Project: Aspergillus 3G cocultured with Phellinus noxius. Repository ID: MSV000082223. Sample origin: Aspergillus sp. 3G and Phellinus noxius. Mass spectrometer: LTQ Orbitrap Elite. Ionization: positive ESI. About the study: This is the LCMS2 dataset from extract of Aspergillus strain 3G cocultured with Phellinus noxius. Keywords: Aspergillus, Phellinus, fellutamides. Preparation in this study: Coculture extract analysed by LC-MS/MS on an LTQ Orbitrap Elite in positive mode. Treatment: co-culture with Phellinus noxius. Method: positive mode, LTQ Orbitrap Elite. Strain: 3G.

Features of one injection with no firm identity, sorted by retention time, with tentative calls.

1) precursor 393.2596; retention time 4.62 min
136.037 | 3
279.120 | 70 [C13H20NaO5+]
280.123 | 16
299.197 | 3
317.208 | 100 [C18H30NaO3+ (loss of C3H8O2)]
319.223 | 2
333.203 | 7 [C18H30NaO4+ (loss of C3H8O)]
335.219 | 3
346.310 | 8
347.313 | 3
375.250 | 5 [C21H36NaO4+ (loss of H2O)]
Ion C21H38NaO5+, likely [M+Na]+ of C21H38O5; structure open. A better scan would help confirm this. (p = 0.77).
Chance of each structure for C21H38O5 [M+Na]+: CCCC1OC(=O)C(C)C(O)C(C)CC(C)CCC(=O)C(C)C(O)C1C 10%; CCC1OC(=O)C(C)C(O)C(C)CC(C)CC(C)C(=O)C(C)C(O)C1C 3%; none of these 87%

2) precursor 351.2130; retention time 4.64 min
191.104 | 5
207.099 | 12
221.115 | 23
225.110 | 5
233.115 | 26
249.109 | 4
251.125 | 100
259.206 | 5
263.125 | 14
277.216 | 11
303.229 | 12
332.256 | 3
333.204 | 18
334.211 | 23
Neutral losses: H2O to 333.204. Formula candidates: C18H32NaO5+, score 0.29. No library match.

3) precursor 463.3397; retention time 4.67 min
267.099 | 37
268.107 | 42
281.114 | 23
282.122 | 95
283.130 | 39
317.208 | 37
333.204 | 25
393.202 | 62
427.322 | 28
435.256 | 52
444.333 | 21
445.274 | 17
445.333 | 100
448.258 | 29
Tentative composition C28H47O5+. Much of the strong signal is not assigned to this ion.

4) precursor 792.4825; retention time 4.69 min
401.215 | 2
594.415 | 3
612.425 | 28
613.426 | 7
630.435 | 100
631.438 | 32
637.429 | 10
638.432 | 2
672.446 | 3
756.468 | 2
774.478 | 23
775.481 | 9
Ion C41H71NNaO12+, likely [M+Na]+ of C41H71NO12; structure open. (p = 0.81).
Chance of each structure for C41H71NO12 [M+Na]+: Burnettramic acid A, CC(CCCCCCCCCC=CCC(O)CCCC(O)CCCCCOC1OC(CO)C(O)C(O)C1O)CC(C)C(O)=C1C(=O)C2CC(O)CN2C1=O 21%; CC(CCCCCCCC=CCC(O)CCCC(O)CCCCCCCOC1OC(CO)C(O)C(O)C1O)CC(C)C(O)=C1C(=O)C2CC(O)CN2C1=O 4%; CC(CCCCCCCCC=CCC(O)CCCC(O)CCCCCCCOC1OC(CO)C(O)C(O)C1O)C(C)C(O)=C1C(=O)C2CC(O)CN2C1=O 3%; none of these 72%

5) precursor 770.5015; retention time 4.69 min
473.215 | 3
554.423 | 4
572.431 | 29 [C35H58NO5+]
590.442 | 100 [C35H60NO6+]
598.489 | 2
608.452 | 70 [C35H62NO7+]
629.548 | 5
727.398 | 2
751.448 | 3
752.477 | 6
Ion C41H72NO12+, likely [M+H]+ of C41H71NO12; structure open. This ion alone may not settle the call. (p = 0.75)

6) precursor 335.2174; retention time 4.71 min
121.101 | 11 [C9H13+]
135.117 | 14 [C10H15+]
147.117 | 14 [C11H15+]
149.132 | 11 [C11H17+]
159.117 | 11 [C12H15+]
161.132 | 18 [C12H17+]
163.148 | 12 [C12H19+]
173.132 | 19 [C13H17+]
187.148 | 13
205.120 | 13 [C11H18NaO2+]
243.210 | 100 [C18H27+ (loss of H5NaO4)]
261.221 | 65 [C18H29O+ (loss of H3NaO3)]
317.209 | 26
317.248 | 65
Tentative composition C18H32NaO4+. (p = 0.57)

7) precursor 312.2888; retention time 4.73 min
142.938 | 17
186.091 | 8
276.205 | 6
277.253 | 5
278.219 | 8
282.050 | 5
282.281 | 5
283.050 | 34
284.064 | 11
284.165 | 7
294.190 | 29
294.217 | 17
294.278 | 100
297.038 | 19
Tentative composition C19H38NO2+. Much of the strong signal is not assigned to this ion.

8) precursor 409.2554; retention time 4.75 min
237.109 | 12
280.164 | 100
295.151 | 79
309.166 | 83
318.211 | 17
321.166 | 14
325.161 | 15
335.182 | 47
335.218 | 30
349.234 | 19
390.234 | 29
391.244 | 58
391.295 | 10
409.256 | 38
Formula candidates: C21H38NaO6+, score 0.23. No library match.

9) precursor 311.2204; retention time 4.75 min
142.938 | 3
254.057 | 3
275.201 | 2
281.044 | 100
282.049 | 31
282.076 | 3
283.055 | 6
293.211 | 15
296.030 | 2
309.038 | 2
The ion is C18H31O4+. This ion alone may not settle the call. Much of the strong signal is not assigned to this ion.

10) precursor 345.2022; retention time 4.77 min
223.094 | 11 [C10H16NaO4+]
257.152 | 4 [C17H21O2+ (loss of C2H9NaO2)]
274.216 | 5
285.145 | 9 [C16H22NaO3+ (loss of C3H8O)]
285.181 | 7 [C17H26NaO2+ (loss of C2H4O2)]
299.199 | 7 [C18H28NaO2+ (loss of CH2O2)]
300.205 | 43 [C18H29NaO2+•]
313.138 | 9
313.176 | 7
326.306 | 9
327.084 | 4
327.193 | 48 [C19H28NaO3+ (loss of H2O)]
327.230 | 5
328.200 | 100 [C19H29NaO3+•]
Tentative composition C19H30NaO4+. (p = 0.78)

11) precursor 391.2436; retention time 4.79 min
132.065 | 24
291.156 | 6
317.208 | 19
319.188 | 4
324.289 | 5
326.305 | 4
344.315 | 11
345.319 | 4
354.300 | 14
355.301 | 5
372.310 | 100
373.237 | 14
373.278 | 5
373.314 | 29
Tentative composition C21H36NaO5+. This ion alone may not settle the call. Much of the strong signal is not assigned to this ion.

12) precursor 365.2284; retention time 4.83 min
195.099 | 14 [C9H16NaO3+]
207.099 | 4
209.115 | 18 [C10H18NaO3+]
223.131 | 4 [C11H20NaO3+]
235.131 | 7 [C12H20NaO3+]
239.126 | 4
251.125 | 9 [C12H20NaO4+]
265.142 | 8
267.121 | 4
302.222 | 7
333.203 | 100 [C18H30NaO4+ (loss of CH4O)]
337.235 | 4 [C18H34NaO4+ (loss of CO)]
347.131 | 6
347.221 | 8
Tentative composition C19H34NaO5+. (p = 0.57)

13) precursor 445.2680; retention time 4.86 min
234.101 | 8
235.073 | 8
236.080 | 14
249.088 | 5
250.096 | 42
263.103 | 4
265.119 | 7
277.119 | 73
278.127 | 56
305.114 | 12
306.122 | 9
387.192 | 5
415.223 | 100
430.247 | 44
Formula candidates: C23H42O6P+, score 0.17. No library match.

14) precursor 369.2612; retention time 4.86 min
173.117 | 6 [C9H17O3+]
195.099 | 6
227.128 | 7 [C12H19O4+]
229.144 | 5 [C12H21O4+]
231.211 | 3
241.196 | 3
249.220 | 3
259.205 | 5 [C18H27O+]
276.232 | 6
277.216 | 52 [C18H29O2+ (loss of C3H8O3)]
295.227 | 36 [C18H31O3+ (loss of C3H6O2)]
313.237 | 14 [C18H33O4+ (loss of C3H4O)]
351.223 | 3
351.253 | 100 [C21H35O4+ (loss of H2O)]
A weak lead: MG 18:3;O, C21H36O5, [M+H]+. (p = 0.55)

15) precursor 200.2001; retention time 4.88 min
74.060 | 10 [C3H8NO+]
81.069 | 3
83.085 | 3
86.060 | 3
88.075 | 100 [C4H10NO+]
95.085 | 4 [C7H11+]
100.075 | 6 [C5H10NO+]
102.091 | 89 [C5H12NO+ (loss of C7H14)]
109.101 | 3
116.107 | 37 [C6H14NO+ (loss of C6H12)]
130.122 | 14 [C7H16NO+ (loss of C5H10)]
144.138 | 7 [C8H18NO+ (loss of C4H8)]
158.154 | 5 [C9H20NO+ (loss of C3H6)]
200.200 | 5 [C12H26NO+ (precursor)]
Likely Dodecanamide, CCCCCCCCCCCC(N)=O or a close isomer (C12H25NO, [M+H]+). (p = 0.82).
Chance of each structure for C12H25NO [M+H]+: Dodecanamide, CCCCCCCCCCCC(N)=O 82%; none of these 18%

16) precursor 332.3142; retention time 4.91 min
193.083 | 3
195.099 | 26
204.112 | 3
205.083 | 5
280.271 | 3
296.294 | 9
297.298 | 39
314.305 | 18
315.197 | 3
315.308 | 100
Tentative composition C19H42NO3+. This spectrum alone may not be enough to confirm it. Much of the strong signal is not assigned to this ion.

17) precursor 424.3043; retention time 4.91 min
122.023 | 5 [C6H4NO2+]
124.039 | 100 [C6H6NO2+]
243.137 | 4
245.153 | 4
251.124 | 4
265.251 | 4
269.136 | 9
309.167 | 11
323.181 | 11
388.284 | 17 [C24H38NO3+ (loss of 2 H2O)]
393.260 | 15
405.277 | 10
406.294 | 51 [C24H40NO4+ (loss of H2O)]
424.305 | 47 [C24H42NO5+ (precursor)]
Ion C24H42NO5+, likely [M+H]+ of C24H41NO5; structure open. (p = 0.75)

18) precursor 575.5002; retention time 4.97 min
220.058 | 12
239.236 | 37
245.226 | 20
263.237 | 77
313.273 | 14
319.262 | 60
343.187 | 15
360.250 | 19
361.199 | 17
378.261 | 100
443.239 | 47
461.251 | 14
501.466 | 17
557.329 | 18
Tentative composition C37H67O4+. Much of the strong signal is not assigned to this ion.

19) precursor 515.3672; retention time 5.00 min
166.050 | 6 [C8H8NO3+]
198.076 | 10 [C9H12NO4+]
257.113 | 44 [C11H17N2O5+]
294.279 | 8 [C19H36NO+]
300.289 | 5 [C18H38NO2+]
312.290 | 15 [C19H38NO2+]
318.300 | 8 [C18H40NO3+]
330.300 | 9 [C19H40NO3+]
453.296 | 5 [C24H41N2O6+ (loss of C3H10O)]
461.337 | 5 [C27H45N2O4+ (loss of 3 H2O)]
469.293 | 6
479.347 | 11 [C27H47N2O5+ (loss of 2 H2O)]
497.289 | 11
497.358 | 100 [C27H49N2O6+ (loss of H2O)]
Tentative composition C27H51N2O7+. (p = 0.80)

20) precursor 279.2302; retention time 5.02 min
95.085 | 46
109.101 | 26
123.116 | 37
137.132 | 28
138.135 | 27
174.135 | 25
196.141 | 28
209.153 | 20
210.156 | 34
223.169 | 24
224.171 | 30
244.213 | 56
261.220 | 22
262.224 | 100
The ion is C18H31O2+. Much of the strong signal is not assigned to this ion.

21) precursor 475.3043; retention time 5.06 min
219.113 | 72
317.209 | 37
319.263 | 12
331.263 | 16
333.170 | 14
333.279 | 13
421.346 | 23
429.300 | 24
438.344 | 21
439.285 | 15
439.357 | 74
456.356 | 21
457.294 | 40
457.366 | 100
Neutral losses: H2O to 457.294, 2 H2O to 439.285, CH2O2 to 429.300. Formula: undetermined. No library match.

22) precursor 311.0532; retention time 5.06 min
241.049 | 3
255.065 | 3
269.044 | 5 [C15H9O5+ (loss of C2H2O)]
281.044 | 20 [C16H9O5+ (loss of CH2O)]
282.052 | 37 [C16H10O5+•]
283.059 | 100 [C16H11O5+ (loss of CO)]
284.063 | 12
311.054 | 6 [C17H11O6+ (precursor)]
Tentatively De-O-methylsterigmatocystin, O=c1c2c(O)cccc2oc2c3c(cc(O)c12)OC1OC=CC31 or a related isomer (C17H10O6, [M+H]+). Likely class: Benzopyrans. (p = 0.64).
Chance of each structure for C17H10O6 [M+H]+: De-O-methylsterigmatocystin, O=c1c2c(O)cccc2oc2c3c(cc(O)c12)OC1OC=CC31 30%; Sterigmatin, O=c1c2c(O)cccc2oc2cc3c(c(O)c12)C1C=COC1O3 10%; O=c1c2c(O)cccc2oc2cc(O)c3c(c12)OC1OC=CC31 (in silico) 4%; none of these 56%

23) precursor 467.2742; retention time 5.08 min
215.067 | 11 [C9H7N6O+]
243.172 | 3
323.124 | 6 [C16H15N6O2+]
325.177 | 25 [C17H21N6O+]
340.200 | 11 [C18H24N6O+•]
341.135 | 100 [C16H17N6O3+]
341.210 | 3
367.223 | 8 [C20H27N6O+]
393.240 | 5
409.234 | 4
411.250 | 7 [C22H31N6O2+ (loss of C3H4O)]
423.286 | 16 [C24H35N6O+ (loss of CO2)]
448.341 | 7
449.265 | 93 [C25H33N6O2+ (loss of H2O)]
Tentative composition C25H35N6O3+. (p = 0.51)

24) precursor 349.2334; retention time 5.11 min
195.099 | 7 [C9H16NaO3+]
219.135 | 2
221.115 | 39 [C11H18NaO3+]
237.146 | 24 [C12H22NaO3+]
239.125 | 100 [C11H20NaO4+]
305.208 | 3
319.224 | 4 [C18H32NaO3+ (loss of CH2O)]
331.225 | 3
Tentative composition C19H34NaO4+. (p = 0.69)

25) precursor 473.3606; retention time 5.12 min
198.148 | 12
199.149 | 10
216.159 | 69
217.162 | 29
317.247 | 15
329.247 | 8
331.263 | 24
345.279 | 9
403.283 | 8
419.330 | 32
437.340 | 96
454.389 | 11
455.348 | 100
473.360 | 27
Ion C30H49O4+, likely [M+H]+ of C30H48O4; structure open.

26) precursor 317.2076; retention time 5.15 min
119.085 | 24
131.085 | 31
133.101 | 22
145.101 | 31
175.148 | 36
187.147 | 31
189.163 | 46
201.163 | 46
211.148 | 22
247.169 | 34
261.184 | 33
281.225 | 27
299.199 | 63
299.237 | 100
Fragments with one fitting formula: 133.101 C10H13+, 119.085 C9H11+. Formula: undetermined. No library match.

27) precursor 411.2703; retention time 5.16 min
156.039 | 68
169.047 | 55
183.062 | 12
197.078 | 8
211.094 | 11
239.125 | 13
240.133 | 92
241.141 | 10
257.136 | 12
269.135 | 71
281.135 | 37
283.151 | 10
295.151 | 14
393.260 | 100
Neutral losses: H2O to 393.260. Formula candidates: C21H40NaO6+, score 0.61. Top candidate: [M+Na]+ of C21H40O6. If C21H40NaO6+: peaks explained: 393.260 C21H38NaO5+, 295.151 C14H24NaO5+, 283.151 C13H24NaO5+, 281.135 C13H22NaO5+, 269.135 C12H22NaO5+, 257.136 C11H22NaO5+, 241.141 C11H22NaO4+, 239.125 C11H20NaO4+, 211.094 C9H16NaO4+, 197.078 C8H14NaO4+, 183.062 C7H12NaO4+, 169.047 C6H10NaO4+. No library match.

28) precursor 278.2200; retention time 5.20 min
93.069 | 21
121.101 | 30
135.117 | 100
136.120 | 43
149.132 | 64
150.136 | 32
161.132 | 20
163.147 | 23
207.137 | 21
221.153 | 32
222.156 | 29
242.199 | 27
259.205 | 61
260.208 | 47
Neutral losses: 2 H2O to 242.199. Formula: undetermined. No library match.

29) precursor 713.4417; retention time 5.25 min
271.151 | 2 [C12H24NaO5+]
287.146 | 3 [C12H24NaO6+]
315.177 | 1 [C14H28NaO6+]
331.172 | 2 [C14H28NaO7+]
375.199 | 4 [C16H32NaO8+]
391.194 | 1 [C16H32NaO9+]
419.225 | 1 [C18H36NaO9+]
435.220 | 2 [C18H36NaO10+]
463.251 | 8 [C20H40NaO10+]
479.246 | 4 [C20H40NaO11+]
507.277 | 2 [C22H44NaO11+]
601.320 | 4 [C28H50NaO12+]
641.351 | 5 [C31H54NaO12+ (loss of C5H12)]
713.444 | 100 [C36H66NaO12+ (precursor)]
Tentatively Octoxynol-11, CC(C)(C)CC(C)(C)c1ccc(OCCOCCOCCOCCOCCOCCOCCOCCOCCOCCOCCO)cc1 (C36H66O12, [M+Na]+). Likely class: Benzene and substituted derivatives. (p = 0.52).
Chance of each structure for C36H66O12 [M+Na]+: Octoxynol-11, CC(C)(C)CC(C)(C)c1ccc(OCCOCCOCCOCCOCCOCCOCCOCCOCCOCCOCCO)cc1 52%; none of these 48%
